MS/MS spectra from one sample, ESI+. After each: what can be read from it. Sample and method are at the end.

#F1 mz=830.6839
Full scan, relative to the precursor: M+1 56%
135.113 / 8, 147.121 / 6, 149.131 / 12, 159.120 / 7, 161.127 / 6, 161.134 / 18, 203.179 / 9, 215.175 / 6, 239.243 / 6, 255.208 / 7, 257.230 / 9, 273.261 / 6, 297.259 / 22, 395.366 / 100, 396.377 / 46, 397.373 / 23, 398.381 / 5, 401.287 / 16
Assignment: Ion formula C51H92NO7+; adduct and structure open. Class: Steroids and steroid derivatives. A better scan would help confirm this. Confidence 0.97. Retention 6.0 min. CE 20.
Assigned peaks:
- 161.134 C12H17+
- 297.259 C22H33+
- 396.377 C29H48+•
- 397.373 C28H47N+•
- 401.287 C29H37O+

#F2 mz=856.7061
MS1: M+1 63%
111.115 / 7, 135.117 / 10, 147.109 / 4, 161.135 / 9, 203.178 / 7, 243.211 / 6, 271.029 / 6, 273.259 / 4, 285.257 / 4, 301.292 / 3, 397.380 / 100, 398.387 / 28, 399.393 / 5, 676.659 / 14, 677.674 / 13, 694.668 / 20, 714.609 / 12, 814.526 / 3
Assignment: Ion formula C53H94NO7+; adduct and structure open. A better scan would help confirm this. Retention 6.0 min. CE 20.

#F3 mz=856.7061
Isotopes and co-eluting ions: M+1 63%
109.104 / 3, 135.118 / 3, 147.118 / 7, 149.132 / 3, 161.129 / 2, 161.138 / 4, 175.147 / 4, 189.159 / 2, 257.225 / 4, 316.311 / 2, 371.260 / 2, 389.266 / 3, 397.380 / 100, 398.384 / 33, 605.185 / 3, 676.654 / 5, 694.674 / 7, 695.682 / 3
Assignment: Best ion formula, uncertain: C53H94NO7+. A better scan would help confirm this. Retention 6.0 min. CE 20.

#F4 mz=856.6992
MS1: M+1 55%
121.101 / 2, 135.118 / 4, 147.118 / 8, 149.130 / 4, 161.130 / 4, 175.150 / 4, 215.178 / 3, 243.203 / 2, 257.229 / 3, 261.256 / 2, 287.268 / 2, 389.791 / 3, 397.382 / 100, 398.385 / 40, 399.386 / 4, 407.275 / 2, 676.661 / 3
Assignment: Best ion formula, uncertain: C53H94NO7+. A better scan would help confirm this. Retention 6.0 min. CE 20.

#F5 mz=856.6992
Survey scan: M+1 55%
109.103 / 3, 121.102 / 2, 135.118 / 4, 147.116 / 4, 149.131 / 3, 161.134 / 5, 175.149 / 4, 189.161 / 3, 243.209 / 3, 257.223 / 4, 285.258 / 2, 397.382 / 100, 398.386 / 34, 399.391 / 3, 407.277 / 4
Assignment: Tentatively CCCCCC=CCC=CCCCCCCCC(=O)OCC1OC(OC2CCC3(C)C(=CCC4C3CCC3(C)C(C(C)CCC(CC)C(C)C)CCC43)C2)C(O)C(O)C1O or a related isomer (C53H90O7, [M+NH4]+). Class: Steroids and steroid derivatives. Confidence 0.63. Retention 6.0 min. CE 20.
Possible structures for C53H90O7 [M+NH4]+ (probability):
- CCCCCC=CCC=CCCCCCCCC(=O)OCC1OC(OC2CCC3(C)C(=CCC4C3CCC3(C)C(C(C)CCC(CC)C(C)C)CCC43)C2)C(O)C(O)C1O 0.63
- CCCCCC=CCC=CCCCCCCCC(=O)OC1C(O)C(CO)OC(OC2CCC3(C)C(=CCC4C3CCC3(C)C(C(C)CCC(CC)C(C)C)CCC43)C2)C1O 0.09
- something else 0.28
Assigned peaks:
- 161.134 C12H17+
- 175.149 C13H19+
- 397.382 C29H49+

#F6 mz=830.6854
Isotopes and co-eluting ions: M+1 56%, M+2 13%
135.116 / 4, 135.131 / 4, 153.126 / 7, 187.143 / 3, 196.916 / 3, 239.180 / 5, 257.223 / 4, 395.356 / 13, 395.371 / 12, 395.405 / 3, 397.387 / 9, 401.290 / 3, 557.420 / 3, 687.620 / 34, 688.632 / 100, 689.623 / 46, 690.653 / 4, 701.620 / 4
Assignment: Best ion formula, uncertain: C51H92NO7+. Confidence 0.67. Retention 6.0 min. CE 20.
Assigned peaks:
- 239.180 C18H23+
- 395.371 C29H47+
- 397.387 C29H49+
- 689.623 C48H81O2+

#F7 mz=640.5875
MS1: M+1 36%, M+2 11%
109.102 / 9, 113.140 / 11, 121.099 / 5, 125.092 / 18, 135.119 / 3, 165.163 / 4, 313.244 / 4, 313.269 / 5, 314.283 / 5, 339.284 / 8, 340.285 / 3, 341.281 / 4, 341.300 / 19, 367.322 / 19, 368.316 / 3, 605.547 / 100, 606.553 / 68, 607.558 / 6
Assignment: Ion formula C39H78NO5+; adduct and structure open. A better scan would help confirm this. Retention 6.0 min. CE 20.

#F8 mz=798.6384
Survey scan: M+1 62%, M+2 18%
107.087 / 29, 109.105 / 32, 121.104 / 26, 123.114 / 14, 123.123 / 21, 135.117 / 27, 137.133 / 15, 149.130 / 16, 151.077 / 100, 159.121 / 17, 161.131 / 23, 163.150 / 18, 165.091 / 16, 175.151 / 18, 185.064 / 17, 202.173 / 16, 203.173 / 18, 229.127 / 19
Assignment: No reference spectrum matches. No confident formula. Fragments with one fitting formula: 163.150 C12H19+, 137.133 C10H17+, 107.087 C8H11+. Retention 6.0 min. CE 20.

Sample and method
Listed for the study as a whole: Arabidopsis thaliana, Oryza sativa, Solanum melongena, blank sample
Instrument: Waters XEVO-G2QTOF
Data set: A lipidome atlas in MS-DIAL 4 (Plants study)
